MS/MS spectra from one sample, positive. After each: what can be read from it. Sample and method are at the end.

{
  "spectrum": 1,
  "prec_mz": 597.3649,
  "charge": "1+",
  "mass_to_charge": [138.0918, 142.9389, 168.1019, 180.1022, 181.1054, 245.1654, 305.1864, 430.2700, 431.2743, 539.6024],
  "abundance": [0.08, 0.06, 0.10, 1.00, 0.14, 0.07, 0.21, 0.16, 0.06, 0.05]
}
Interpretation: Tentatively Stercobilinogen, CCC1C(=O)NC(Cc2[nH]c(Cc3[nH]c(CC4NC(=O)C(C)C4CC)c(C)c3CCC(=O)O)c(CCC(=O)O)c2C)C1C (C33H48N4O6, [M+H]+). Class: Tetrapyrroles and derivatives. Confidence 0.58. tR 239 s.
Candidates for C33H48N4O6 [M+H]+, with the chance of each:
- Stercobilinogen, CCC1C(=O)NC(Cc2[nH]c(Cc3[nH]c(CC4NC(=O)C(C)C4CC)c(C)c3CCC(=O)O)c(CCC(=O)O)c2C)C1C, p=0.58
- not listed, p=0.42
Fragment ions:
- m/z 138.0918 C8H12NO+
- m/z 168.1019 C9H14NO2+
- m/z 180.1022 C10H14NO2+
- m/z 245.1654 C15H21N2O+
- m/z 305.1864 C17H25N2O3+
- m/z 430.2700 C24H36N3O4+

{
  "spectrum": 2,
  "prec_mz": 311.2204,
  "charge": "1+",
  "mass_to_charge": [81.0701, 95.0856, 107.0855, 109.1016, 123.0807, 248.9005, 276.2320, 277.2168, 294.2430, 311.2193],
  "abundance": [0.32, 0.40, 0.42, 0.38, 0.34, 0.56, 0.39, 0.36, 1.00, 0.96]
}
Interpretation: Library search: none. Formula: undetermined. By mass alone: 123.0807 C8H11O+, 109.1016 C8H13+, 107.0855 C8H11+, 95.0856 C7H11+, 81.0701 C6H9+. tR 238 s.

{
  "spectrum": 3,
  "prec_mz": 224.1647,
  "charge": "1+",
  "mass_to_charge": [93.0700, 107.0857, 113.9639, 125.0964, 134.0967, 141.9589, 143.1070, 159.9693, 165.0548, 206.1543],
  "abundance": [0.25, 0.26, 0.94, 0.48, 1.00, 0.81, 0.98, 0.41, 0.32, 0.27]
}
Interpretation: Ion formula probably C13H22NO2+. Confidence 0.77. tR 232 s.
Fragment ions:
- m/z 93.0700 C7H9+
- m/z 107.0857 C8H11+
- m/z 125.0964 C8H13O+ (C5H9NO lost)
- m/z 134.0967 C9H12N+ (C4H10O2 lost)
- m/z 143.1070 C8H15O2+ (C5H7N lost)
- m/z 206.1543 C13H20NO+ (H2O lost)

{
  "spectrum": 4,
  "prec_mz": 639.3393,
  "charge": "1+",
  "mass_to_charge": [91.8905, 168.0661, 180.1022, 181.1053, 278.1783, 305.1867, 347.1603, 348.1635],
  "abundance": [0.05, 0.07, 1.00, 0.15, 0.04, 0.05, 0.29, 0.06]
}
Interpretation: Ion C34H47N4O8+, likely [M+H]+ of C34H46N4O8; structure open. Confidence 0.75. tR 234 s.
Fragment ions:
- m/z 168.0661 C8H10NO3+
- m/z 180.1022 C10H14NO2+
- m/z 305.1867 C17H25N2O3+
- m/z 347.1603 C18H23N2O5+

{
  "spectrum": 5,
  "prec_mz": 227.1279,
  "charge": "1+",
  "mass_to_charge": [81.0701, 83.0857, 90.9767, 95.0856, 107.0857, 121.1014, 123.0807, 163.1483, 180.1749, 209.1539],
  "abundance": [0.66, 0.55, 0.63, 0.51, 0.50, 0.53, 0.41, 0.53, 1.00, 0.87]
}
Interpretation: Ion formula probably C12H19O4+. Confidence 0.87. tR 228 s.
Fragment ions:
- m/z 81.0701 C6H9+
- m/z 83.0857 C6H11+
- m/z 95.0856 C7H11+
- m/z 107.0857 C8H11+
- m/z 121.1014 C9H13+
- m/z 123.0807 C8H11O+

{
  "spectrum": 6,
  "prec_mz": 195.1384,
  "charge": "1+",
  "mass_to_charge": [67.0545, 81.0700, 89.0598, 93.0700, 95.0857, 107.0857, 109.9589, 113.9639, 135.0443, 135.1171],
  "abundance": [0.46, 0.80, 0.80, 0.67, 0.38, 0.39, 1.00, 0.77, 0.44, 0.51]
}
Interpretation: Ion formula C12H19O2+; adduct and structure open. Confidence 1.00. tR 233 s.
Fragment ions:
- m/z 67.0545 C5H7+
- m/z 81.0700 C6H9+
- m/z 93.0700 C7H9+
- m/z 95.0857 C7H11+
- m/z 107.0857 C8H11+ (C4H8O2 lost)
- m/z 135.1171 C10H15+ (C2H4O2 lost)

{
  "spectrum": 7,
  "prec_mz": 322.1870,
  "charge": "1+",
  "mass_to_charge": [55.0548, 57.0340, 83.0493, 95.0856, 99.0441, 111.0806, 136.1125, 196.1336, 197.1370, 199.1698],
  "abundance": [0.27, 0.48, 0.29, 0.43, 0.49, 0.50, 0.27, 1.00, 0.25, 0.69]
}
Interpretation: Ion formula probably C14H28NO7+. The call may need more than this one scan. Confidence 0.73. tR 231 s.
Fragment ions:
- m/z 55.0548 C4H7+
- m/z 57.0340 C3H5O+
- m/z 83.0493 C5H7O+
- m/z 95.0856 C7H11+
- m/z 99.0441 C5H7O2+
- m/z 111.0806 C7H11O+
- m/z 196.1336 C11H18NO2+
- m/z 199.1698 C12H23O2+

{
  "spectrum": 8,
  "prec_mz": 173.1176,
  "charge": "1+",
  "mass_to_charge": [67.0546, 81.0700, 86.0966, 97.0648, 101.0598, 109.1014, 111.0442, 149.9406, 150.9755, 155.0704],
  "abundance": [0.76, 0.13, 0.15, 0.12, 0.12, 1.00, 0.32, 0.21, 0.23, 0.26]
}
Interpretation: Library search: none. Formula: undetermined. Neutral losses: CH2O2 + H2O to 109.1014. By mass alone: 109.1014 C8H13+, 101.0598 C5H9O2+, 97.0648 C6H9O+, 81.0700 C6H9+, 67.0546 C5H7+. tR 234 s.

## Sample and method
Source: Homo sapiens
MS platform: Q Exactive
Study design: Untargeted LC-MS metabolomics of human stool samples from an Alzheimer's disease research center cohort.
Material: stool
Project: U19 Stanford ADRC Samples
MassIVE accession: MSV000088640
